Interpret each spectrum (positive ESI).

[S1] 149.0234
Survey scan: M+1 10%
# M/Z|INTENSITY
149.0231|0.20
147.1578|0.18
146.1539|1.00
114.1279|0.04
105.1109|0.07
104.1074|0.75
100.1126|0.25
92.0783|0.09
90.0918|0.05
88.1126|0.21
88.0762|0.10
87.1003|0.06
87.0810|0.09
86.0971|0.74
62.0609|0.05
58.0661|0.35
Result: No annotation. Retention 6.4 min. Collision energy 30.

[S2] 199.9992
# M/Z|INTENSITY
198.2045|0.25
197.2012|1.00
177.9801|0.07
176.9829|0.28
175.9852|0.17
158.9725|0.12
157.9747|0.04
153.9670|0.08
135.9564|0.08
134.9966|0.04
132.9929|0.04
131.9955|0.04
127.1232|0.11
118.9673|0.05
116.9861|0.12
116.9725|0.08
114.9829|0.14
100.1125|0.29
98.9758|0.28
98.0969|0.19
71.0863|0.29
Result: No confident match or formula. The spectrum may be mixed. Retention 6.4 min. Collision energy 30.

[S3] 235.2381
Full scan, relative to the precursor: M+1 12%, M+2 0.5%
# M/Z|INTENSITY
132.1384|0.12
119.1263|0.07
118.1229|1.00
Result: Ion formula probably C12H31N2O2+. This spectrum alone may not be enough to confirm it. Estimated probability 0.67. Retention 6.3 min. Collision energy 30.
Annotated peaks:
- m/z 118.1229 C6H16NO+
- m/z 132.1384 C7H18NO+

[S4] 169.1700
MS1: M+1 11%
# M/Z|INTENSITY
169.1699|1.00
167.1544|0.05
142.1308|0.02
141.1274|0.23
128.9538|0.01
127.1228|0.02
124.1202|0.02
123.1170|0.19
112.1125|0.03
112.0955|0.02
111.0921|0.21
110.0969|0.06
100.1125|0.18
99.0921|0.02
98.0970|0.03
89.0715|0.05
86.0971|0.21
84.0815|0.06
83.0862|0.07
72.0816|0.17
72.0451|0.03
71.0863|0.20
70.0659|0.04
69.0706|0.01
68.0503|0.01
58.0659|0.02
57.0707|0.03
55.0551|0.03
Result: Ion formula probably C10H21N2+. Estimated probability 0.56. Retention 6.3 min. Collision energy 30.
Annotated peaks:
- m/z 55.0551 C4H7+
- m/z 57.0707 C4H9+
- m/z 58.0659 C3H8N+
- m/z 68.0503 C4H6N+
- m/z 69.0706 C5H9+
- m/z 70.0659 C4H8N+
- m/z 71.0863 C5H11+
- m/z 72.0816 C4H10N+
- m/z 83.0862 C6H11+
- m/z 84.0815 C5H10N+
- m/z 86.0971 C5H12N+
- m/z 98.0970 C6H12N+
- m/z 99.0921 C5H11N2+
- m/z 100.1125 C6H14N+
- m/z 110.0969 C7H12N+
- m/z 111.0921 C6H11N2+
- m/z 112.1125 C7H14N+
- m/z 123.1170 C9H15+
- m/z 127.1228 C7H15N2+
- m/z 169.1699 C10H21N2+ (precursor)

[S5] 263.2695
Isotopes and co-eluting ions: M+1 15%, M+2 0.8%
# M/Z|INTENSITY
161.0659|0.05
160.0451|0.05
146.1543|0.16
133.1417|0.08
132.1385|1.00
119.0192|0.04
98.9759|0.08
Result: Ion formula probably C14H35N2O2+. This ion alone may not settle the call. Estimated probability 0.80. Retention 6.3 min. Collision energy 30.
Annotated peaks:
- m/z 132.1385 C7H18NO+
- m/z 146.1543 C8H20NO+

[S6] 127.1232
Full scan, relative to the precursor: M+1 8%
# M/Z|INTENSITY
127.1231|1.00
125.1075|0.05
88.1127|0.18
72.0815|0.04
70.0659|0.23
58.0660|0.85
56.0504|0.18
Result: C7H15N2+; most likely C7H14N2 as [M+H]+. No structure assigned. Estimated probability 0.71. Retention 6.3 min. Collision energy 30.
Annotated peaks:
- m/z 56.0504 C3H6N+
- m/z 58.0660 C3H8N+
- m/z 70.0659 C4H8N+
- m/z 72.0815 C4H10N+
- m/z 88.1127 C5H14N+
- m/z 127.1231 C7H15N2+ (precursor)

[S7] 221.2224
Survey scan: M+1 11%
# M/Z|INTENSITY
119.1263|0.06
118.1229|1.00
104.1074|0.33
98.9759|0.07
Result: Low-mass fragments fit 118.1229 C6H16NO+, 104.1074 C5H14NO+. Retention 6.3 min. Collision energy 30.

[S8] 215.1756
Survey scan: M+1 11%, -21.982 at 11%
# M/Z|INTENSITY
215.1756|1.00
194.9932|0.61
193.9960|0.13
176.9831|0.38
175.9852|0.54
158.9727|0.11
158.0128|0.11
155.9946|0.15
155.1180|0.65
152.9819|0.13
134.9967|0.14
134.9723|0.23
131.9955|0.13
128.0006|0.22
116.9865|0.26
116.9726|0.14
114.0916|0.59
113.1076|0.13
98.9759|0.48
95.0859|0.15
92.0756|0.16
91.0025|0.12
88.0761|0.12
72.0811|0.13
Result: Ion formula probably C11H23N2O2+. This spectrum alone may not be enough to confirm it. Much of the strong signal is not assigned to this ion. Retention 6.4 min. Collision energy 30.

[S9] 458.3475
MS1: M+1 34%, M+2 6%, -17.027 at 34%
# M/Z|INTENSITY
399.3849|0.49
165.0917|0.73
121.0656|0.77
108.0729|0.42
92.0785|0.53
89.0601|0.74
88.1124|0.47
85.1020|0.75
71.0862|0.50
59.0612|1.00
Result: Ion formula probably C25H48NO6+. Estimated probability 0.66. Retention 6.3 min. Collision energy 30.
Annotated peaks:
- m/z 71.0862 C5H11+
- m/z 85.1020 C6H13+
- m/z 121.0656 C8H9O+
- m/z 165.0917 C10H13O2+

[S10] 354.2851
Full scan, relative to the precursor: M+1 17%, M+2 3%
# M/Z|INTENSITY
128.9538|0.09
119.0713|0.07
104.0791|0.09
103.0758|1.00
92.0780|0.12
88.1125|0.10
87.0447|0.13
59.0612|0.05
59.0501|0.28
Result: C17H40NO6+; most likely C17H36O6 as [M+NH4]+. No structure assigned. Class: Organooxygen compounds. This scan alone may not settle the call. Estimated probability 0.88. Retention 6.3 min. Collision energy 30.
Chance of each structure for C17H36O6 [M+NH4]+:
- CCCCOCCOCCOCOCCOCCOCCCC: 0.38
- not listed: 0.62
Annotated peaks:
- m/z 59.0501 C3H7O+
- m/z 87.0447 C4H7O2+
- m/z 103.0758 C5H11O2+
- m/z 119.0713 C5H11O3+

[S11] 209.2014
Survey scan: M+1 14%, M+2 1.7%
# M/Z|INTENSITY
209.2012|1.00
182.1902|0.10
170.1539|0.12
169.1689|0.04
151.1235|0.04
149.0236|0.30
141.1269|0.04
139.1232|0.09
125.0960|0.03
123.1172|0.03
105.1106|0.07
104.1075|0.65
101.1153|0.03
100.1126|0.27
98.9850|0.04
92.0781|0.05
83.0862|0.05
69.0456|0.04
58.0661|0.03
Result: Ion formula probably C13H25N2+. This spectrum alone may not be enough to confirm it. Retention 6.3 min. Collision energy 30.

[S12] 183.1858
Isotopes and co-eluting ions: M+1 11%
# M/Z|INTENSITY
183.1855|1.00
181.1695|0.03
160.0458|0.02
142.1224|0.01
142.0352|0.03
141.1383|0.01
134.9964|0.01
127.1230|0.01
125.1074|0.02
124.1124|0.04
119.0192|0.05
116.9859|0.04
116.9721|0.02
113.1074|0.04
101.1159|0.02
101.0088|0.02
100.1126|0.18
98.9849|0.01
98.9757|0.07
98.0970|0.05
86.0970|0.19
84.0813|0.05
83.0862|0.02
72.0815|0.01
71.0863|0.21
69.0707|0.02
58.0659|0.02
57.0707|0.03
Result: C11H23N2+; most likely C11H22N2 as [M+H]+. No structure assigned. Estimated probability 0.82. Retention 6.3 min. Collision energy 30.
Annotated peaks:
- m/z 57.0707 C4H9+
- m/z 58.0659 C3H8N+
- m/z 69.0707 C5H9+
- m/z 71.0863 C5H11+
- m/z 72.0815 C4H10N+
- m/z 83.0862 C6H11+
- m/z 84.0813 C5H10N+
- m/z 86.0970 C5H12N+
- m/z 98.0970 C6H12N+
- m/z 100.1126 C6H14N+
- m/z 113.1074 C6H13N2+
- m/z 124.1124 C8H14N+
- m/z 125.1074 C7H13N2+
- m/z 127.1230 C7H15N2+
- m/z 141.1383 C8H17N2+
- m/z 183.1855 C11H23N2+ (precursor)

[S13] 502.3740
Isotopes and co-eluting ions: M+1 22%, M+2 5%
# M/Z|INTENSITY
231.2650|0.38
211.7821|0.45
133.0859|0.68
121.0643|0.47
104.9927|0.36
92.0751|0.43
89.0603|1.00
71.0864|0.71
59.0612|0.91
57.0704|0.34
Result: Ion formula probably C27H52NO7+. This scan alone may not settle the call. Retention 6.3 min. Collision energy 30.

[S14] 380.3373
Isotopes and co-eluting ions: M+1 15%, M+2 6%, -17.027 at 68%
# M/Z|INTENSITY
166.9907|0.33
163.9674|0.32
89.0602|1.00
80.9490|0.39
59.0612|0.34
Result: Ion formula probably C20H46NO5+. This scan alone may not settle the call. Much of the strong signal is not assigned to this ion. Retention 6.3 min. Collision energy 30.

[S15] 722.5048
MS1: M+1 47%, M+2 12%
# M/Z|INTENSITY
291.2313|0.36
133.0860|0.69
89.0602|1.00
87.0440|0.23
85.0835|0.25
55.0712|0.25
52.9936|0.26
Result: Ion formula probably C37H72NO12+. Estimated probability 0.63. Retention 6.3 min. Collision energy 30.
Chance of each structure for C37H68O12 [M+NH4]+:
- CCCCCCCCCc1ccc(OCCOCCOCCOCCOCCOCCOCCOCCOCCOCCOCCO)cc1: 0.27
- not listed: 0.73
Annotated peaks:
- m/z 87.0440 C4H7O2+
- m/z 89.0602 C4H9O2+
- m/z 133.0860 C6H13O3+

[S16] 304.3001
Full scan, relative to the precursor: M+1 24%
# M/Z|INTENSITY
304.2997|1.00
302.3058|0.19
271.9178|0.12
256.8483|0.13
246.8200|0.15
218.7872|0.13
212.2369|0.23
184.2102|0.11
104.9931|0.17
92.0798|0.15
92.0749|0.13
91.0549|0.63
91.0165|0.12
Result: Tentatively Benzododecinium, CCCCCCCCCCCC[N+](C)(C)Cc1ccccc1 or a related isomer (C21H38N, [M]+). Retention 6.3 min. Collision energy 30.

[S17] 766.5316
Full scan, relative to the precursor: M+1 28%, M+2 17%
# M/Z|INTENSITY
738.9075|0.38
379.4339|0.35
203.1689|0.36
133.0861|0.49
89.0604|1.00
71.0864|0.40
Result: C39H76NO13+; most likely C39H72O13 as [M+NH4]+. No structure assigned. Estimated probability 0.74. Retention 6.3 min. Collision energy 30.
Chance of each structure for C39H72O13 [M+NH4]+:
- CCCCCCCCCc1ccc(OCCOCCOCCOCCOCCOCCOCCOCCOCCOCCOCCOCCO)cc1: 0.46
- not listed: 0.54
Annotated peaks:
- m/z 71.0864 C5H11+
- m/z 89.0604 C4H9O2+
- m/z 133.0861 C6H13O3+

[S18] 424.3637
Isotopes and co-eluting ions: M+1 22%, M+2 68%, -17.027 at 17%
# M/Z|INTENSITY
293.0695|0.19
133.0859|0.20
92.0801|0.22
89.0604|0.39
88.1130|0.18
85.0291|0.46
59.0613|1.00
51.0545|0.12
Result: Ion formula probably C22H50NO6+. This scan alone may not settle the call. Much of the strong signal is not assigned to this ion. Retention 6.3 min. Collision energy 30.

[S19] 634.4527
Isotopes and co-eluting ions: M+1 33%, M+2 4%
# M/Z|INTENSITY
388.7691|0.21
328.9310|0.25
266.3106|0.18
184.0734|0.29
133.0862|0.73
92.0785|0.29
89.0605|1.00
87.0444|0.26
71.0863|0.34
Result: Tentatively Nonoxynol-9, CCCCCCCCCc1ccc(OCCOCCOCCOCCOCCOCCOCCOCCOCCO)cc1 (C33H60O10, [M+NH4]+). Estimated probability 0.66. Retention 6.3 min. Collision energy 30.
Chance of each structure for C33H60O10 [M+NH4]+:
- Nonoxynol-9, CCCCCCCCCc1ccc(OCCOCCOCCOCCOCCOCCOCCOCCOCCO)cc1: 0.66
- not listed: 0.34
Annotated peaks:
- m/z 71.0863 C5H11+
- m/z 87.0444 C4H7O2+
- m/z 89.0605 C4H9O2+
- m/z 133.0862 C6H13O3+
- m/z 184.0734 C9H12O4+•

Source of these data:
Sample origin: Homo sapiens
Mass spectrometer: Thermo Q Exactive Orbitrap
Sample: genotype: IFITM3 overexpression; strain: THP1; material: cultured cells; chromatography: Reversed phase; ACQUITY UPLC HSS T3 (150 x 2.1mm,1.8um); group: THP1 Oe-IFITM3
Study: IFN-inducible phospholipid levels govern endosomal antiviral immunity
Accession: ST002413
